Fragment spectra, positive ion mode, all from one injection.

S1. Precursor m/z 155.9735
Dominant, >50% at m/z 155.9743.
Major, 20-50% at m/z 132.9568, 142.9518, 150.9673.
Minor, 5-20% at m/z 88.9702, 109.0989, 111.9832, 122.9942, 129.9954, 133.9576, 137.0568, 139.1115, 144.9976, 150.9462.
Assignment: Likely inorganic or metal-containing ion. (p = 0.80). Retention time: 1.3 min.

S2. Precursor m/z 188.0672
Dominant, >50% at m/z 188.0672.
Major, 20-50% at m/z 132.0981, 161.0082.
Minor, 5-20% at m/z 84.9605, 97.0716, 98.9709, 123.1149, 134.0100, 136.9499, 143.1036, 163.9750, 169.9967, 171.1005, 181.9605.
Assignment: Best ion formula, uncertain: C9H11NNaO2+. Another ion of the same compound would help confirm this. Retention time: 1.2 min.

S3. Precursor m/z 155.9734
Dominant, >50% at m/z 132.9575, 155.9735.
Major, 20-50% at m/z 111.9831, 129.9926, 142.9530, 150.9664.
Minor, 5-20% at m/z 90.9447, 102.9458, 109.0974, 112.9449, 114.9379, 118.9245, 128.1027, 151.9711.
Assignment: Likely inorganic or metal-containing ion. (p = 0.80). Retention time: 1.4 min.

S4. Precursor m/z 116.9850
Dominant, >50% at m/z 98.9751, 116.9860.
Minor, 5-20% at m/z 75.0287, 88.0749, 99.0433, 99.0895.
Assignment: Precursor loses H2O to 98.9751. Retention time: 1.4 min.

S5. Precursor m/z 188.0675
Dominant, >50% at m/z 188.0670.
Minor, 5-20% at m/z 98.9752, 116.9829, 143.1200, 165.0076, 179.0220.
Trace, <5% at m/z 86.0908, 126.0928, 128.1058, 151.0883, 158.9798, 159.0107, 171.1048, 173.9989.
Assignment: No confident match or formula. Retention time: 1.2 min.

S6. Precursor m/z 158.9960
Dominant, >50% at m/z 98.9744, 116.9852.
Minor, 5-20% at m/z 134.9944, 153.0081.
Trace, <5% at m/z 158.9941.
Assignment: Likely inorganic or metal-containing ion. (p = 0.80). Retention time: 1.2 min.

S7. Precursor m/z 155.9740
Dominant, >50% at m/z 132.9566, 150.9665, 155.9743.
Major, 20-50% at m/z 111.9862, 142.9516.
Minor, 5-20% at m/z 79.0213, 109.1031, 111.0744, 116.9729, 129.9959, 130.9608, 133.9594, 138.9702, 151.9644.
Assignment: Likely inorganic or metal-containing ion. (p = 0.80). Retention time: 1.3 min.

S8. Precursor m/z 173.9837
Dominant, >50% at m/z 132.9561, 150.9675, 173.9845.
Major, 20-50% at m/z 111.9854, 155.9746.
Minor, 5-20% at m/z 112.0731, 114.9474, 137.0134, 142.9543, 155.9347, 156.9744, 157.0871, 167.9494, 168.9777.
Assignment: Likely inorganic or metal-containing ion. (p = 0.80). Retention time: 1.3 min.

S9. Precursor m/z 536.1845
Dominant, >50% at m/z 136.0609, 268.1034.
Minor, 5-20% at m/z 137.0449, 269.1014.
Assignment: Fragments with one fitting formula: 137.0449 C5H5N4O+, 136.0609 C5H6N5+. Commonly read as 136.0609 (protonated adenine), though other structures fit. Retention time: 1.1 min.

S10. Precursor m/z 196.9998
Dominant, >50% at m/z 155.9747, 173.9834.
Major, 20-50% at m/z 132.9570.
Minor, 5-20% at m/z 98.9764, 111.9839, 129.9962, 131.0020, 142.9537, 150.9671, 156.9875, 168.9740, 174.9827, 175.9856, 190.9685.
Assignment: Likely inorganic or metal-containing ion. (p = 0.80). Retention time: 1.5 min.

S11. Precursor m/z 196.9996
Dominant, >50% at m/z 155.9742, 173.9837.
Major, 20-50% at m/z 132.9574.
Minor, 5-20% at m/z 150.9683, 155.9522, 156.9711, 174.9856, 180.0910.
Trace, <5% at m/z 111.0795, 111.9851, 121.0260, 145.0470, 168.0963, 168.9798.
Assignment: Likely inorganic or metal-containing ion. (p = 0.80). Retention time: 1.5 min.

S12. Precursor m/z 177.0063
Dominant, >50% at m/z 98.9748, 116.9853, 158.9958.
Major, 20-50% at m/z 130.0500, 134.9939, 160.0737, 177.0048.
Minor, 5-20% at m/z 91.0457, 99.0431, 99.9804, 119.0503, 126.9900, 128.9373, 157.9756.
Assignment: Likely inorganic or metal-containing ion. (p = 0.80). Retention time: 1.1 min.

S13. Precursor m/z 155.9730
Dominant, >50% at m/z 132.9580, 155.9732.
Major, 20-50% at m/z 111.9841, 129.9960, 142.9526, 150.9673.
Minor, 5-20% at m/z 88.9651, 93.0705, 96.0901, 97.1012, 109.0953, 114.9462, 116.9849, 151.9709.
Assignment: Likely inorganic or metal-containing ion. (p = 0.80). Retention time: 1.4 min.

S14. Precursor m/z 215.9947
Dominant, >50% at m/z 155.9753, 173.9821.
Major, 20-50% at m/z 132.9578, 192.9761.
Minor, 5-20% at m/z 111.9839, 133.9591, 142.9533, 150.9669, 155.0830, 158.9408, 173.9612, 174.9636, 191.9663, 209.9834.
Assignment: Likely inorganic or metal-containing ion. (p = 0.80). Retention time: 1.1 min.

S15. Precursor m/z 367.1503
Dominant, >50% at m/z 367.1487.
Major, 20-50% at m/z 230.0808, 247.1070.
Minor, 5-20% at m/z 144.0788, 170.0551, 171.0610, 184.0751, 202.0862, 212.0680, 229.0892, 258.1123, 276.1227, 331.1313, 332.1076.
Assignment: Fragments with one fitting formula: 170.0551 C6H8N3O3+. Retention time: 1.3 min.

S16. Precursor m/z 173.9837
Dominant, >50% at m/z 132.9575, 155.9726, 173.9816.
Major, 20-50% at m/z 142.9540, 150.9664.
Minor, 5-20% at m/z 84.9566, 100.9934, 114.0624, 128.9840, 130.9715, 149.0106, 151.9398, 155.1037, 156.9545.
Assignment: Likely inorganic or metal-containing ion. (p = 0.80). Retention time: 1.3 min.

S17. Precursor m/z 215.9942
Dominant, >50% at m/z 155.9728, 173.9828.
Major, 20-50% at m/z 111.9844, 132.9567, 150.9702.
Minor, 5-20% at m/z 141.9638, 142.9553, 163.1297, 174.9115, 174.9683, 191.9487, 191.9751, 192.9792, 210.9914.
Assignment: Likely inorganic or metal-containing ion. (p = 0.80). Retention time: 1.1 min.

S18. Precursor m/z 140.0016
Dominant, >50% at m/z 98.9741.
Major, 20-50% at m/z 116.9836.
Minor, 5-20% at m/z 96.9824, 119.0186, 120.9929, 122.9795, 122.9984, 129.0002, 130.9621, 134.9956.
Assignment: Likely inorganic or metal-containing ion. (p = 0.80). Retention time: 1.5 min.

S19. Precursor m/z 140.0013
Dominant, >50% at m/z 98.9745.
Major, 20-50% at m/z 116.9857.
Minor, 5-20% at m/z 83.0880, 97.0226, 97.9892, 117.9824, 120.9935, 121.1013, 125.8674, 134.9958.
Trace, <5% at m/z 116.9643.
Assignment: Likely inorganic or metal-containing ion. (p = 0.80). Retention time: 1.5 min.

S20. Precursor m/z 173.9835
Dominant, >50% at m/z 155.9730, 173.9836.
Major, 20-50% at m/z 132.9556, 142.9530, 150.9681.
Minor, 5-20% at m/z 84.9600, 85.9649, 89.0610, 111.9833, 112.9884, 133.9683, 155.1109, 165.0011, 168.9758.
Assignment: Likely inorganic or metal-containing ion. (p = 0.80). Retention time: 1.1 min.

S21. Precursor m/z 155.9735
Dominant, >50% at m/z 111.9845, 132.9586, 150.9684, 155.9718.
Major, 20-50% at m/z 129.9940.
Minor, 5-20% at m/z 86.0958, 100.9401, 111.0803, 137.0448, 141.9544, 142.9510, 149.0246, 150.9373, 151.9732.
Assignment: Likely inorganic or metal-containing ion. (p = 0.80). Retention time: 1.4 min.

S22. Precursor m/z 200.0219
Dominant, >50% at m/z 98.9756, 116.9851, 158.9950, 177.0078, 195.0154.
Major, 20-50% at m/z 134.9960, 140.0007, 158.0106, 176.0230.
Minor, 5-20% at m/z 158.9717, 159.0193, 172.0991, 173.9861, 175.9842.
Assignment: Likely calcium adduct ion: CaC6H10NO4+. (p = 0.97). Retention time: 1.1 min.

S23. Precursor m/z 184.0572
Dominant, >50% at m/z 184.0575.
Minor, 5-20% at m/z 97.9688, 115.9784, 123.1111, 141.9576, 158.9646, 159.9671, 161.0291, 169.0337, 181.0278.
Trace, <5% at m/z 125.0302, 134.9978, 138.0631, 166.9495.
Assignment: Not annotated. Retention time: 1.4 min.

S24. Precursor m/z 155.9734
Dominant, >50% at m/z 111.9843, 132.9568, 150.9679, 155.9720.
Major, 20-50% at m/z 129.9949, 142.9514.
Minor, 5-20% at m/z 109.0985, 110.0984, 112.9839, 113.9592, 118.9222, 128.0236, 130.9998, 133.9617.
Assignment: Likely inorganic or metal-containing ion. (p = 0.80). Retention time: 1.2 min.

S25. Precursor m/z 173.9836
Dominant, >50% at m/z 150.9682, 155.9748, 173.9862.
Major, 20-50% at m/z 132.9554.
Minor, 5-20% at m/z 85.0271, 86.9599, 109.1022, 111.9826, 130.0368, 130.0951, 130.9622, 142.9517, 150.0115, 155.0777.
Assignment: Likely inorganic or metal-containing ion. (p = 0.80). Retention time: 1.3 min.

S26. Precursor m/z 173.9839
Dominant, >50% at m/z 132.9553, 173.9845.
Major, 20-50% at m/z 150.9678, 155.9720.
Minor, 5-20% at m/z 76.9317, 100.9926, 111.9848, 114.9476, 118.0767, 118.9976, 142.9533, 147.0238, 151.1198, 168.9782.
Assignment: Likely inorganic or metal-containing ion. This scan alone may not settle the call. (p = 0.78). Retention time: 1.2 min.

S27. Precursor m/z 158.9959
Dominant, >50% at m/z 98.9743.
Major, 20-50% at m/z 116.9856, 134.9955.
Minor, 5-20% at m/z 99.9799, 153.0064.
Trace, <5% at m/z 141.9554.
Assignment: Likely inorganic or metal-containing ion. (p = 0.80). Retention time: 1.2 min.

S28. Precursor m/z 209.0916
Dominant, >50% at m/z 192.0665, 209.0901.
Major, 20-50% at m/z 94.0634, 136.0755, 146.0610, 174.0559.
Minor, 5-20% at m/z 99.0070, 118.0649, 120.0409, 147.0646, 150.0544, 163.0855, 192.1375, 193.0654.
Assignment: Ion formula C10H13N2O3+; adduct and structure open. This scan alone may not settle the call. Retention time: 1.1 min.

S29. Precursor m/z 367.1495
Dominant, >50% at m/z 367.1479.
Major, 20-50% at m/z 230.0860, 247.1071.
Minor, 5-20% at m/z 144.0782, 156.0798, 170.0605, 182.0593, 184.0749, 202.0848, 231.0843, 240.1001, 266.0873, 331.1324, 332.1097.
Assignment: Fragments with one fitting formula: 156.0798 C11H10N+. Retention time: 1.3 min.

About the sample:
Source: Mus musculus
Mass spectrometer: maXis
Dataset: CalTech murine model autism study
MassIVE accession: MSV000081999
